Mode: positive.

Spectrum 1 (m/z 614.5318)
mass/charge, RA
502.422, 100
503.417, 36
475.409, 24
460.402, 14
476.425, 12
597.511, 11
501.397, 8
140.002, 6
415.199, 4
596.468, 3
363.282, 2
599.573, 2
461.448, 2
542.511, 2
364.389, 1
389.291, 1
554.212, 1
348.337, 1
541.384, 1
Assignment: Reads as inorganic or metal-containing ion. This scan alone may not settle the call. (p = 0.78). Elutes at 18.7 min.

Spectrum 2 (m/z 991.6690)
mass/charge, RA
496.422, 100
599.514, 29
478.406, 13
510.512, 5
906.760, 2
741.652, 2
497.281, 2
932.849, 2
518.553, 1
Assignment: The ion is C48H101N2O14P2+. This scan alone may not settle the call. (p = 0.96). Elutes at 19.0 min.

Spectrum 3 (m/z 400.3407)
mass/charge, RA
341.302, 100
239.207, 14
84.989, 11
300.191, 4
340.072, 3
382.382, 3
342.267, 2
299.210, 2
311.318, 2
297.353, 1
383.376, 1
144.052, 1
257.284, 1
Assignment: Ion formula probably C23H46NO4+. This scan alone may not settle the call. Elutes at 18.1 min.

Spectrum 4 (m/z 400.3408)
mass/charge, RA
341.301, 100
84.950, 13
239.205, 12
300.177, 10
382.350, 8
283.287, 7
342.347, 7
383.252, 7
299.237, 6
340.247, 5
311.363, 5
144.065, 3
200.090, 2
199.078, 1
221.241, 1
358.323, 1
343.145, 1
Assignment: Ion formula probably C23H46NO4+. Much of the strong signal is not assigned to this ion. Elutes at 19.3 min.

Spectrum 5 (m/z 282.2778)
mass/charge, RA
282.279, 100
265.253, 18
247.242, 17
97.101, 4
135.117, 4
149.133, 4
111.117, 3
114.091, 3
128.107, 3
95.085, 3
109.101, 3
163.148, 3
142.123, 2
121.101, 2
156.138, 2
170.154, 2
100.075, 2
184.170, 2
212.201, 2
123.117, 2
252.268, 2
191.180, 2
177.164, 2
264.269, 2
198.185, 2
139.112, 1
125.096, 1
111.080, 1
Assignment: A weak lead: FA 18:1 amide, C18H35NO, [M+H]+. (p = 0.61). Elutes at 18.7 min.

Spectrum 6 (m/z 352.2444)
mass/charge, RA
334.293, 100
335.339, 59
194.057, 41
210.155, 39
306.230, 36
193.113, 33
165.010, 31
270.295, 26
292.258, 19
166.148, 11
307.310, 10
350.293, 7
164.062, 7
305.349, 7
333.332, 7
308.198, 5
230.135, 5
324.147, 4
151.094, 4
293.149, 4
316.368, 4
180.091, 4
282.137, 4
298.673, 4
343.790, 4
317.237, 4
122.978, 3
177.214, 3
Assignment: Ion formula probably C18H35NNaO4+. This scan alone may not settle the call. Much of the strong signal is not assigned to this ion. Elutes at 18.2 min.

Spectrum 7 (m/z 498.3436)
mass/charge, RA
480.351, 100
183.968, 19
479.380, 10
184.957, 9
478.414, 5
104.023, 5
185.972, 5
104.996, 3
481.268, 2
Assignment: Ion formula probably C24H51NO7P+. What was isolated is the M+2 isotope of that ion. Elutes at 18.7 min.

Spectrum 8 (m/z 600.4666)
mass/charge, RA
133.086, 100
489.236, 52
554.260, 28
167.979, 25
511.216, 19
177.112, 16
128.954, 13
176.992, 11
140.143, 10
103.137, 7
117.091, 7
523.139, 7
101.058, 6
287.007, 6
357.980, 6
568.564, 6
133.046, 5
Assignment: Ion formula probably C30H66NO10+. This scan alone may not settle the call. Elutes at 18.2 min.

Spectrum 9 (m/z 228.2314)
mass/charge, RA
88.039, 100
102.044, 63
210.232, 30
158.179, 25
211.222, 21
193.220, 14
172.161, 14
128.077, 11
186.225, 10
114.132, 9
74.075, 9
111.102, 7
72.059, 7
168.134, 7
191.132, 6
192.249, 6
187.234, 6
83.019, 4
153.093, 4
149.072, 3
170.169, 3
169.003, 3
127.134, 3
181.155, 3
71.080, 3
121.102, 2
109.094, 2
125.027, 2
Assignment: Ion formula probably C14H30NO+. This scan alone may not settle the call. Much of the strong signal is not assigned to this ion. Elutes at 18.2 min.

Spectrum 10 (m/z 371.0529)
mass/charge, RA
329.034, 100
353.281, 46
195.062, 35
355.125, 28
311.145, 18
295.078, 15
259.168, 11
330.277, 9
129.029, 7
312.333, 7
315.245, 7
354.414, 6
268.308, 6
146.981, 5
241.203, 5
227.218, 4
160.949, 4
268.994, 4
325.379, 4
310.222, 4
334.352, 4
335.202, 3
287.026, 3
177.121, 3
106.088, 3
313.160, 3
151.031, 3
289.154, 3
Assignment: Reads as metal adduct ion. This scan alone may not settle the call. (p = 0.76). Elutes at 19.1 min.

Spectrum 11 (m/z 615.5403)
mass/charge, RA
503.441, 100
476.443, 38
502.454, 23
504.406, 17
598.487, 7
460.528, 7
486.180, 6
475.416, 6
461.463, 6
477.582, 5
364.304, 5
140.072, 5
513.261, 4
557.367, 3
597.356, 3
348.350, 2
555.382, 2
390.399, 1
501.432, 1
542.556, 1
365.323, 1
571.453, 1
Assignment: Reads as inorganic or metal-containing ion. This scan alone may not settle the call. (p = 0.77). Elutes at 18.6 min.

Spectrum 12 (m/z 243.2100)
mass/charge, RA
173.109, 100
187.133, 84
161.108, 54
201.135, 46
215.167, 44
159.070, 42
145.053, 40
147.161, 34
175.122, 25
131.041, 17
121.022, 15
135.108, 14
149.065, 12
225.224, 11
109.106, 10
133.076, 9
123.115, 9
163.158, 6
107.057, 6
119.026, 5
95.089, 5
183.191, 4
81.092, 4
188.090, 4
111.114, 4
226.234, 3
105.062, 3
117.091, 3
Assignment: Not annotated. Elutes at 18.3 min.

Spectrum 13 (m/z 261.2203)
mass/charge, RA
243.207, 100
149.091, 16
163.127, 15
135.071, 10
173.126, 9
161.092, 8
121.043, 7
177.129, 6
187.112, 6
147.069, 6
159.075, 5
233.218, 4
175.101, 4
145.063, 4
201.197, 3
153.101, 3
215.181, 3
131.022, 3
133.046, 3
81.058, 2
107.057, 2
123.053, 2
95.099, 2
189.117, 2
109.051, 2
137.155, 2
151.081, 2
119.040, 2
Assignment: Ion formula probably C18H29O+. This scan alone may not settle the call. Elutes at 18.3 min.

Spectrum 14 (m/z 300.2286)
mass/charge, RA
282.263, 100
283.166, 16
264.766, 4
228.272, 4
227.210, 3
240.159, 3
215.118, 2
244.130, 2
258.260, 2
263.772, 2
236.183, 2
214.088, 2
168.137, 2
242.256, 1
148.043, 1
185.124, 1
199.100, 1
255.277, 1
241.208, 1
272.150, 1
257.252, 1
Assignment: The ion is C18H31NNaO+. Another ion of the same compound would help confirm this. Much of the strong signal is not assigned to this ion. Elutes at 18.2 min.

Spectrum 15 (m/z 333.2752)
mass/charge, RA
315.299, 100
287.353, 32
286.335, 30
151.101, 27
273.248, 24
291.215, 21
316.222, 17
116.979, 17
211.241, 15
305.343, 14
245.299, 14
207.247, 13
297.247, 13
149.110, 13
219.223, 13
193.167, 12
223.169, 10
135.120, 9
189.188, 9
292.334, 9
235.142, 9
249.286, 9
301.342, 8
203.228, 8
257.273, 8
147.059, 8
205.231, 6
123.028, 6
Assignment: Ion formula probably C20H38NaO2+. Another ion of the same compound would help confirm this. Much of the strong signal is not assigned to this ion. Elutes at 18.9 min.

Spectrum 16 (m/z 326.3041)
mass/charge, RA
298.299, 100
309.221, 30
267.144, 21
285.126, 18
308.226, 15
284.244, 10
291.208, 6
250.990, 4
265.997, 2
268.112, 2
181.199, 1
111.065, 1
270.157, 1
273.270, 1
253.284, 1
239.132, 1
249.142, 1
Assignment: The ion is C20H40NO2+. Much of the strong signal is not assigned to this ion. Elutes at 19.2 min.

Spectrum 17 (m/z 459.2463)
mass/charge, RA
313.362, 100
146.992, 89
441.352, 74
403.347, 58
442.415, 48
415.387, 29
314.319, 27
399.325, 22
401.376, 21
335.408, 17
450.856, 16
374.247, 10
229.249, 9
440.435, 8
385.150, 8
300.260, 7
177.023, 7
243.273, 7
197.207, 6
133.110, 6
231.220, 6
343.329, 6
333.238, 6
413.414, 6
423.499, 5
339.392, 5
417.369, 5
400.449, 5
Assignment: Ion formula probably C21H41NaO7P+. This scan alone may not settle the call. Elutes at 18.7 min.

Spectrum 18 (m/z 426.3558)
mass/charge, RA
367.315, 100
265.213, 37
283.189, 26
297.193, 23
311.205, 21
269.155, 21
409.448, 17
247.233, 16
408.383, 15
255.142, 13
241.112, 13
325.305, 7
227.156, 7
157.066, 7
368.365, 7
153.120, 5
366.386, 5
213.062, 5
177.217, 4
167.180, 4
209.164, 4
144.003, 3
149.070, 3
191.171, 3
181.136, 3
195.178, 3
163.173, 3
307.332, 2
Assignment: The ion is C25H48NO4+. This scan alone may not settle the call. Much of the strong signal is not assigned to this ion. Elutes at 19.2 min.

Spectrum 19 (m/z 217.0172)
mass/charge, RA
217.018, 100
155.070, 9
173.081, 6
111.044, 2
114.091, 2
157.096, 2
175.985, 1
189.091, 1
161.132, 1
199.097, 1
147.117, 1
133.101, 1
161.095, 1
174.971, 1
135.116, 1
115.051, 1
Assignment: Low-mass fragments fit 111.044 C6H7O2+. Elutes at 19.1 min.

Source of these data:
Organism or sample type: Homo sapiens
Mass spectrometer: LTQ Orbitrap Velos
Preparation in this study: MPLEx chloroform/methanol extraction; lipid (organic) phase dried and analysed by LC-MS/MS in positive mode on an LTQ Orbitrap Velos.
Sample metadata: treatment: MERS-CoV delta4b mutant infection; time: 3 hours; material: Calu-3 2B4 cells; method: lipidomics, positive mode
Dataset: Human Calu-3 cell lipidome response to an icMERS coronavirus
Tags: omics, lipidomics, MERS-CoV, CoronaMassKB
